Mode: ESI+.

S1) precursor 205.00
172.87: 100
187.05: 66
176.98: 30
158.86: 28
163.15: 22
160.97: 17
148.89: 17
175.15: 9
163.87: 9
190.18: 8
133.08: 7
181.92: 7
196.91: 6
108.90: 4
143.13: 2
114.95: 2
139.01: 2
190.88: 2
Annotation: Reads as inorganic or metal-containing ion. Retention time: 819 s. Collision energy 35.

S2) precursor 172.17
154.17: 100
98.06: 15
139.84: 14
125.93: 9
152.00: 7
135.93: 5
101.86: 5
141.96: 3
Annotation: Tentative composition C10H22NO+. Retention time: 904 s. Collision energy 35.

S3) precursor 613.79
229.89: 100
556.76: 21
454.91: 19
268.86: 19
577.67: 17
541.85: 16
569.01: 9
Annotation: Reads as inorganic or metal-containing ion. The spectrum may be mixed. Retention time: 849 s. Collision energy 35.

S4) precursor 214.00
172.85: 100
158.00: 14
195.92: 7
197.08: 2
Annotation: Reads as inorganic or metal-containing ion. Retention time: 893 s. Collision energy 35.

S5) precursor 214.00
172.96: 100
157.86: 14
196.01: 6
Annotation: Reads as inorganic or metal-containing ion. Retention time: 920 s. Collision energy 35.

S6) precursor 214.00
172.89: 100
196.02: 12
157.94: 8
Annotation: Reads as inorganic or metal-containing ion. Retention time: 888 s. Collision energy 35.

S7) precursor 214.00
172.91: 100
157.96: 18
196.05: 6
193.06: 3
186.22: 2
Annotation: Reads as inorganic or metal-containing ion. Retention time: 918 s. Collision energy 35.

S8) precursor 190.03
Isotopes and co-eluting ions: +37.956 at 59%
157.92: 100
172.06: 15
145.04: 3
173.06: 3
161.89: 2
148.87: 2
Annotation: Reads as inorganic or metal-containing ion. Retention time: 816 s. Collision energy 35.

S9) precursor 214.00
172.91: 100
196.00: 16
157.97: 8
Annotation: Reads as inorganic or metal-containing ion. Retention time: 866 s. Collision energy 35.

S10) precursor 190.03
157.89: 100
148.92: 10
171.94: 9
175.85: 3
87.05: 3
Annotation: Reads as inorganic or metal-containing ion. The spectrum may be mixed. Retention time: 840 s. Collision energy 35.

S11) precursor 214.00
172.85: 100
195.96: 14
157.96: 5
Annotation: Reads as inorganic or metal-containing ion. Retention time: 861 s. Collision energy 35.

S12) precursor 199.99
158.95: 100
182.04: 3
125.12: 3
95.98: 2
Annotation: Reads as inorganic or metal-containing ion. Retention time: 926 s. Collision energy 35.

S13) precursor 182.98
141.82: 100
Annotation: Reads as inorganic or metal-containing ion. Retention time: 908 s. Collision energy 35.

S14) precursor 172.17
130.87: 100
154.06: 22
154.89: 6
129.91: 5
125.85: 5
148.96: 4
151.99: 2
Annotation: Tentative composition C10H22NO+. Retention time: 938 s. Collision energy 35.

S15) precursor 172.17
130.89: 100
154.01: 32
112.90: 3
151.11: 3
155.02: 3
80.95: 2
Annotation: Tentative composition C10H22NO+. Retention time: 899 s. Collision energy 35.

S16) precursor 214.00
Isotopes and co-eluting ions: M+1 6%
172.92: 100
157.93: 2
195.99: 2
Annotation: Reads as inorganic or metal-containing ion. Retention time: 839 s. Collision energy 35.

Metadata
MS platform: LTQ-FT (Thermo Fisher Scientific)
Sample: blank or medium control
Dataset: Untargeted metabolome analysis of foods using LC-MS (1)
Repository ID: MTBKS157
